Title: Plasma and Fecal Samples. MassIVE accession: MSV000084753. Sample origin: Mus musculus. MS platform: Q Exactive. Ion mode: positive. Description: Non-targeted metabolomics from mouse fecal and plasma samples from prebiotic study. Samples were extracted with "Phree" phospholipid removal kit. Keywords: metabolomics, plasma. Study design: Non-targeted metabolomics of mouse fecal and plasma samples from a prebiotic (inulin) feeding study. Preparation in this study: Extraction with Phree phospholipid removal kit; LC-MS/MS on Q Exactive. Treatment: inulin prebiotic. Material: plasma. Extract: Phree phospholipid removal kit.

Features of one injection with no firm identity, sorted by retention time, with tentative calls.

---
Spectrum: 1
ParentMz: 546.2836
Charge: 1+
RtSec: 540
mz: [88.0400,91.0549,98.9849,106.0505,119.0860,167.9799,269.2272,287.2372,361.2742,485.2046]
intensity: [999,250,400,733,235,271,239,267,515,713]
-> Likely the lipid LPS 20:4 (C26H44NO9P, [M+H]+).
Peaks: 88.0400 C3H6NO2+ | 91.0549 C7H7+ | 98.9849 H4O4P+ | 106.0505 C3H8NO3+ | 119.0860 C9H11+ | 269.2272 C20H29+ | 287.2372 C20H31O+ | 361.2742 C23H37O3+ (C3H8NO6P lost)

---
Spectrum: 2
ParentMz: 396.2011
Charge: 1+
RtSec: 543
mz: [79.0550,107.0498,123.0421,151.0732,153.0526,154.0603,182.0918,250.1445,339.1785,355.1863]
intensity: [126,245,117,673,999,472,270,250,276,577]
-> Fragments with one fitting formula: 107.0498 C7H7O+, 79.0550 C6H7+.

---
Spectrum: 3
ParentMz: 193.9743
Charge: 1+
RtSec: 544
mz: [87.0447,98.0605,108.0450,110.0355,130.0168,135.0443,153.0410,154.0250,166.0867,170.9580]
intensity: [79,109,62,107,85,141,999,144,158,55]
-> No annotation.

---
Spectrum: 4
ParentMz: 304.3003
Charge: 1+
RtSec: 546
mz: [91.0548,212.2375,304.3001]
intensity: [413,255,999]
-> [M]+ of C21H38N: Benzododecinium, CCCCCCCCCCCC[N+](C)(C)Cc1ccccc1, or an isomer much like it. Class: Benzene and substituted derivatives.
Structure candidates for C21H38N [M]+, most likely first: Benzododecinium, CCCCCCCCCCCC[N+](C)(C)Cc1ccccc1, p=0.97 | none of these, p=0.03
Peaks: 91.0548 C7H7+ | 212.2375 C14H30N+ (C7H8 lost) | 304.3001 precursor

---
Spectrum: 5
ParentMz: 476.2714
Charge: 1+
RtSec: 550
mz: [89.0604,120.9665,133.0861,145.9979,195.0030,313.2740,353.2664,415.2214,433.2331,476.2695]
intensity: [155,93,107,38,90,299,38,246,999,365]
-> Tentative composition C20H38N5O8+. This spectrum alone may not be enough to confirm it.

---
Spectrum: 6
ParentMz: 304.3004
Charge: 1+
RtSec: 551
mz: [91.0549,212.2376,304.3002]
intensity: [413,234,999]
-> [M]+ of C21H38N: Benzododecinium, CCCCCCCCCCCC[N+](C)(C)Cc1ccccc1, or an isomer much like it. Class: Benzene and substituted derivatives.
Structure candidates for C21H38N [M]+, most likely first: Benzododecinium, CCCCCCCCCCCC[N+](C)(C)Cc1ccccc1, p=0.97 | none of these, p=0.03
Peaks: 91.0549 C7H7+ | 212.2376 C14H30N+ (C7H8 lost) | 304.3002 precursor

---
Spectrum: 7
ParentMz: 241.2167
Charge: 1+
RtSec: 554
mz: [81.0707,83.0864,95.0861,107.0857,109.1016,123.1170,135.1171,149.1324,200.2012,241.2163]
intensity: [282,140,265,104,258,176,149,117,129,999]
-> Likely formula C15H28O2 ([M+H]+, ion C15H29O2+).
Peaks: 81.0707 C6H9+ (C9H20O2 lost) | 83.0864 C6H11+ (C9H18O2 lost) | 95.0861 C7H11+ (C8H18O2 lost) | 107.0857 C8H11+ (C7H18O2 lost) | 109.1016 C8H13+ (C7H16O2 lost) | 123.1170 C9H15+ (C6H14O2 lost) | 241.2163 precursor

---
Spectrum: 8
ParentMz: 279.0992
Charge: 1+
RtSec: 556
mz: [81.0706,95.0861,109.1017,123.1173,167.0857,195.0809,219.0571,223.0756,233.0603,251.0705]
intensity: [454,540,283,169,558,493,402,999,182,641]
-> Fragments with one fitting formula: 123.1173 C9H15+, 109.1017 C8H13+, 95.0861 C7H11+, 81.0706 C6H9+.

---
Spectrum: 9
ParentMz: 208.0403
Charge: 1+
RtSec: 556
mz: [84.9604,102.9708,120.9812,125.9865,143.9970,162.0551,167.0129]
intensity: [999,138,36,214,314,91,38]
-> Likely calcium adduct ion: CaC7H10N3O2+.

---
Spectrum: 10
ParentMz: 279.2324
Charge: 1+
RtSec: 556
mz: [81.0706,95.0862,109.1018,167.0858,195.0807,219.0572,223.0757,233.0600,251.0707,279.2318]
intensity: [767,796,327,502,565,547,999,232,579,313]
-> Ion formula C18H31O2+; adduct and structure open. A better scan would help confirm this.

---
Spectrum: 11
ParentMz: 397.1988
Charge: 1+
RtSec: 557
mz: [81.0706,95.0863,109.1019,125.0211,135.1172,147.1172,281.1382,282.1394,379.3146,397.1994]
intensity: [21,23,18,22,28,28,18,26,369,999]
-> Fragments with one fitting formula: 147.1172 C11H15+, 135.1172 C10H15+, 95.0863 C7H11+, 81.0706 C6H9+.

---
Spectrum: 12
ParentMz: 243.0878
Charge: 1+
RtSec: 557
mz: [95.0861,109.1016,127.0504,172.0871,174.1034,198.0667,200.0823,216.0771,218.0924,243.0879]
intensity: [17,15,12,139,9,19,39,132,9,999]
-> [M+H]+ of C12H10N4O2, probably lumichrome, Cc1cc2nc3[nH]c(=O)[nH]c(=O)c3nc2cc1C. Class: Pteridines and derivatives.
Structure candidates for C12H10N4O2 [M+H]+, most likely first: lumichrome, Cc1cc2nc3[nH]c(=O)[nH]c(=O)c3nc2cc1C, p=0.76 | none of these, p=0.24
Peaks: 127.0504 C5H7N2O2+ (C7H4N2 lost) | 172.0871 C10H10N3+ (C2HNO2 lost) | 198.0667 C11H8N3O+ (CH3NO lost) | 200.0823 C11H10N3O+ (HNCO lost) | 216.0771 C11H10N3O2+ (HCN lost) | 243.0879 precursor

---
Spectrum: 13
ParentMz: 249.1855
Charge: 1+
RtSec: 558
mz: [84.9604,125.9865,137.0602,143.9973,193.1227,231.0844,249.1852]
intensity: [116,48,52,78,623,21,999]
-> Ion formula C16H25O2+; adduct and structure open. A better scan would help confirm this.
Structure candidates for C16H24O2 [M+H]+, most likely first: CC1(C)CCCC2(C)C3CC(=O)OCC3=CCC12, p=0.18 | CC1(C)CCCC2(C)C1=CCC1(C)OC(=O)CC12, p=0.14 | CC1(C)CCCC23CC24CC(=O)OC4(C)CCC13, p=0.04 | C=C1C2CCC(CC(=O)O)C23CCC(C3)C1(C)C, p=0.03 | none of these, p=0.61
Peaks: 137.0602 C8H9O2+ (C8H16 lost) | 193.1227 C12H17O2+ (C4H8 lost) | 249.1852 precursor

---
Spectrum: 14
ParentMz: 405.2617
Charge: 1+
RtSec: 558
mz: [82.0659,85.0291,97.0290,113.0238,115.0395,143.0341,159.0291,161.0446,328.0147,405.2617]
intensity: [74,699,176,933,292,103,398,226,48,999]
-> Candidate ion formulas, none certain: C22H38NaO5+ 0.11. Fragments with one fitting formula: 115.0395 C5H7O3+, 113.0238 C5H5O3+, 97.0290 C5H5O2+, 85.0291 C4H5O2+, 82.0659 C5H8N+.

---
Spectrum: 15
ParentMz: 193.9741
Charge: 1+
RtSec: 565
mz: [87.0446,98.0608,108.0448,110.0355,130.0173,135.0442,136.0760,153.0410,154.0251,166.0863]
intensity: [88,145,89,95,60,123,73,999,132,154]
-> Unknown.

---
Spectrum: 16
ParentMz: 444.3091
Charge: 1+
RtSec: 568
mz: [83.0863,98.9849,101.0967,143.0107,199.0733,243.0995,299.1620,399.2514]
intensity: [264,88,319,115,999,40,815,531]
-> Likely formula C20H43O7P ([M+NH4]+, ion C20H47NO7P+).
Structure candidates for C20H43O7P [M+NH4]+, most likely first: CCCCCCOCCOP(=O)(OCCOCCCC)OCCOCCCC (in silico), p=0.10 | none of these, p=0.90
Peaks: 83.0863 C6H11+ | 98.9849 H4O4P+ | 101.0967 C6H13O+ | 143.0107 C2H8O5P+ | 199.0733 C6H16O5P+ | 299.1620 C12H28O6P+ (C8H19NO lost) | 399.2514 C18H40O7P+ (C2H7N lost)

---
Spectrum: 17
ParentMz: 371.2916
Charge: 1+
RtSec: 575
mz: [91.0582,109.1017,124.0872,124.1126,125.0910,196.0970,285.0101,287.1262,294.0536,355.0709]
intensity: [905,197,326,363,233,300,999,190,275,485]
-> Reads as siloxane background ion.

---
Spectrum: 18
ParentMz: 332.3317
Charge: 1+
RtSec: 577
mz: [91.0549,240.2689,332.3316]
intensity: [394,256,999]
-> [M]+ of C23H42N: Benzyl-dimethyl-tetradecylammonium, CCCCCCCCCCCCCC[N+](C)(C)Cc1ccccc1, or an isomer much like it. Class: Benzene and substituted derivatives.
Structure candidates for C23H42N [M]+, most likely first: Benzyl-dimethyl-tetradecylammonium, CCCCCCCCCCCCCC[N+](C)(C)Cc1ccccc1, p=0.97 | none of these, p=0.03
Peaks: 91.0549 C7H7+ | 240.2689 C16H34N+ (C7H8 lost) | 332.3316 precursor

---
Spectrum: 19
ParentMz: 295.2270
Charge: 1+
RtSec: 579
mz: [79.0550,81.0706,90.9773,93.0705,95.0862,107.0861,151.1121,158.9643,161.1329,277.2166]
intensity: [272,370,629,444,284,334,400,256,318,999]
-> Likely formula C18H30O3 ([M+H]+, ion C18H31O3+).
Peaks: 79.0550 C6H7+ | 81.0706 C6H9+ | 93.0705 C7H9+ | 95.0862 C7H11+ | 107.0861 C8H11+ (C10H20O3 lost) | 151.1121 C10H15O+ (C8H16O2 lost) | 161.1329 C12H17+ (C6H14O3 lost) | 277.2166 C18H29O2+ (H2O lost)

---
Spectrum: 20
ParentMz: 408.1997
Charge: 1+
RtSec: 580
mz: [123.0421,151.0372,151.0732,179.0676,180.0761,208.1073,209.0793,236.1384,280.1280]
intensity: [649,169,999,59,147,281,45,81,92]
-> Candidate ion formulas, none certain: C19H31NNaO7+ 0.15.

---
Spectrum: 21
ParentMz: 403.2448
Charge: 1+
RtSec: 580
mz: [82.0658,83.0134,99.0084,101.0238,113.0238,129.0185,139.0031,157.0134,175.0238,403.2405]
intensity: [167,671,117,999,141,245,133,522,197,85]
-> Fragments with one fitting formula: 129.0185 C5H5O4+, 113.0238 C5H5O3+, 101.0238 C4H5O3+, 99.0084 C4H3O3+, 83.0134 C4H3O2+, 82.0658 C5H8N+.

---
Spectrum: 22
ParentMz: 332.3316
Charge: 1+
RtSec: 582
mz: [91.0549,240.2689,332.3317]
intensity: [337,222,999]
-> [M]+ of C23H42N; a weak lead is Benzyl-dimethyl-tetradecylammonium, CCCCCCCCCCCCCC[N+](C)(C)Cc1ccccc1 or something close to it. Class: Benzene and substituted derivatives.
Structure candidates, most likely first: Benzyl-dimethyl-tetradecylammonium, CCCCCCCCCCCCCC[N+](C)(C)Cc1ccccc1 as [M]+, p=0.58 | Piptamine(antibiotic), CCCCCCCCCCCCCCCN(C)Cc1ccccc1 as [M+H]+, p=0.04 | N-benzylhexadecan-1-amine, CCCCCCCCCCCCCCCCNCc1ccccc1 as [M+H]+, p=0.04 | none of these, p=0.34
Peaks: 91.0549 C7H7+ | 240.2689 C16H34N+ (C7H8 lost) | 332.3317 precursor

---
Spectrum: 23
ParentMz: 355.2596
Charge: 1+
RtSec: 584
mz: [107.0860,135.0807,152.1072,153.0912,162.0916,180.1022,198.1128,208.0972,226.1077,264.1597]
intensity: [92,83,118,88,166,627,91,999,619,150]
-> Likely formula C19H31NO4 ([M+NH4]+, ion C19H35N2O4+).
Peaks: 107.0860 C8H11+ | 135.0807 C9H11O+ | 152.1072 C9H14NO+ | 153.0912 C9H13O2+ | 162.0916 C10H12NO+ (C9H23NO3 lost) | 180.1022 C10H14NO2+ (C9H21NO2 lost) | 198.1128 C10H16NO3+ (C9H19NO lost) | 226.1077 C11H16NO4+ (C8H19N lost)

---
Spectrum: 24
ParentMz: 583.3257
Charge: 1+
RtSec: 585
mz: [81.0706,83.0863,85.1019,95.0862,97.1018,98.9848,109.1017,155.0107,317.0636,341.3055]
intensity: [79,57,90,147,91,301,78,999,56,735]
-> Likely the lipid LPI 18:0 (C27H53O12P, [M+H-H2O]+).
Peaks: 81.0706 C6H9+ | 83.0863 C6H11+ | 85.1019 C6H13+ | 95.0862 C7H11+ | 97.1018 C7H13+ | 98.9848 H4O4P+ | 109.1017 C8H13+ | 155.0107 C3H8O5P+ | 317.0636 C9H18O10P+ | 341.3055 C21H41O3+

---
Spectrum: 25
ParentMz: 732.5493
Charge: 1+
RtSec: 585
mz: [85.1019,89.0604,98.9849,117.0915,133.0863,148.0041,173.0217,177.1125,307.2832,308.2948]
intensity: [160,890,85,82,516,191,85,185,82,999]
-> Tentative composition C36H78NO13+. Class: Organooxygen compounds. A better scan would help confirm this.
Peaks: 85.1019 C6H13+ | 89.0604 C4H9O2+ | 117.0915 C6H13O2+ | 133.0863 C6H13O3+ | 177.1125 C8H17O4+ | 308.2948 C20H38NO+

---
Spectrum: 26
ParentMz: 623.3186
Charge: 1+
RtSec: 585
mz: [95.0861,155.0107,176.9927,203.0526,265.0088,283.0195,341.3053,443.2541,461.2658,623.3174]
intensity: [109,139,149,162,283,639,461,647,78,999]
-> Tentatively the lipid LPI 18:0 (C27H53O12P, [M+Na]+).
Peaks: 95.0861 C7H11+ | 176.9927 C3H7NaO5P+ | 203.0526 C6H12NaO6+ | 265.0088 C6H11NaO8P+ | 283.0195 C6H13NaO9P+ | 341.3053 C21H41O3+ | 443.2541 C21H41NaO6P+ (C6H12O6 lost) | 461.2658 C21H43NaO7P+ (C6H10O5 lost) | 623.3174 precursor

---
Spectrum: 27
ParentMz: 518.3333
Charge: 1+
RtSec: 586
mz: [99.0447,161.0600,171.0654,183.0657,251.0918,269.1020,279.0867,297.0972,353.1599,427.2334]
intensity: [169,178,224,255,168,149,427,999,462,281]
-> Likely formula C26H44O9 ([M+NH4]+, ion C26H48NO9+). A better scan would help confirm this.
Peaks: 99.0447 C5H7O2+ | 161.0600 C10H9O2+ | 171.0654 C8H11O4+ | 183.0657 C9H11O4+ | 251.0918 C13H15O5+ | 269.1020 C13H17O6+ | 279.0867 C14H15O6+

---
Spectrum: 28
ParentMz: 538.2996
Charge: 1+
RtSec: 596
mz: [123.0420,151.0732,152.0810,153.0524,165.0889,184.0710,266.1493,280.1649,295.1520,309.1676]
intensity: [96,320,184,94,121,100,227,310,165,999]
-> Candidate ion formulas, none certain: C26H45NNaO9+ 0.24.

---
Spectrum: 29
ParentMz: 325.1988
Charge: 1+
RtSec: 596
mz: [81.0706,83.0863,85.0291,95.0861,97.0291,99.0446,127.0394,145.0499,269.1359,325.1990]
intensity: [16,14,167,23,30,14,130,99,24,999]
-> Likely formula C16H30O5 ([M+Na]+, ion C16H30NaO5+). This ion alone may not settle the call.
Peaks: 81.0706 C6H9+ | 83.0863 C6H11+ | 85.0291 C4H5O2+ | 95.0861 C7H11+ | 97.0291 C5H5O2+ | 99.0446 C5H7O2+ | 127.0394 C6H7O3+ (C10H23NaO2 lost) | 145.0499 C6H9O4+ (C10H21NaO lost) | 269.1359 C12H22NaO5+ (C4H8 lost) | 325.1990 precursor

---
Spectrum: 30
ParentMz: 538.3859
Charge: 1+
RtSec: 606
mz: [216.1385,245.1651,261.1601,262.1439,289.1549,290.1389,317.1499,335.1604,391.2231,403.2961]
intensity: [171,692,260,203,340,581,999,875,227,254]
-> Candidate ion formulas, none certain: C29H52N3O6+ 0.18.

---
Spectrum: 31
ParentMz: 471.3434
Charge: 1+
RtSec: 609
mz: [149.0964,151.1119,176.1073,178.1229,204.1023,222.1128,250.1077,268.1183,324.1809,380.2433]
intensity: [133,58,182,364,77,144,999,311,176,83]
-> Tentative composition C25H47N2O6+. This ion alone may not settle the call.
Peaks: 149.0964 C10H13O+ | 151.1119 C10H15O+ | 176.1073 C11H14NO+ | 178.1229 C11H16NO+ | 204.1023 C12H14NO2+ | 222.1128 C12H16NO3+ | 250.1077 C13H16NO4+

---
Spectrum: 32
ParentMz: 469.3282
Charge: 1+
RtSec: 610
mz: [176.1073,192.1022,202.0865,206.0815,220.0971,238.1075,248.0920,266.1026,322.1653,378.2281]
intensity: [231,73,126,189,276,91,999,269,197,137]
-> Likely formula C25H41NO6 ([M+NH4]+, ion C25H45N2O6+).
Peaks: 176.1073 C11H14NO+ | 192.1022 C11H14NO2+ | 202.0865 C12H12NO2+ | 206.0815 C11H12NO3+ | 220.0971 C12H14NO3+ | 238.1075 C12H16NO4+ | 248.0920 C13H14NO4+

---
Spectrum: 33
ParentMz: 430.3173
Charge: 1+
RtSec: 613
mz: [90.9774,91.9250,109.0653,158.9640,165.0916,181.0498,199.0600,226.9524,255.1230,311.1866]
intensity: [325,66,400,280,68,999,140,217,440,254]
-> Likely formula C23H40O6 ([M+NH4]+, ion C23H44NO6+).
Peaks: 109.0653 C7H9O+ | 165.0916 C10H13O2+ | 181.0498 C9H9O4+ | 199.0600 C9H11O5+

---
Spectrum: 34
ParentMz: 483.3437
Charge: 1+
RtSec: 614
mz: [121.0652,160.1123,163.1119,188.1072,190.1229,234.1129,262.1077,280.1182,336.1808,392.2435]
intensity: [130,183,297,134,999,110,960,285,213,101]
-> Candidate ion formulas, none certain: C26H47N2O6+ 0.51. Assuming C26H47N2O6+: main product ions: 262.1077 C14H16NO4+, 234.1129 C13H16NO3+, 190.1229 C12H16NO+, 188.1072 C12H14NO+, 163.1119 C11H15O+, 160.1123 C11H14N+, 121.0652 C8H9O+.
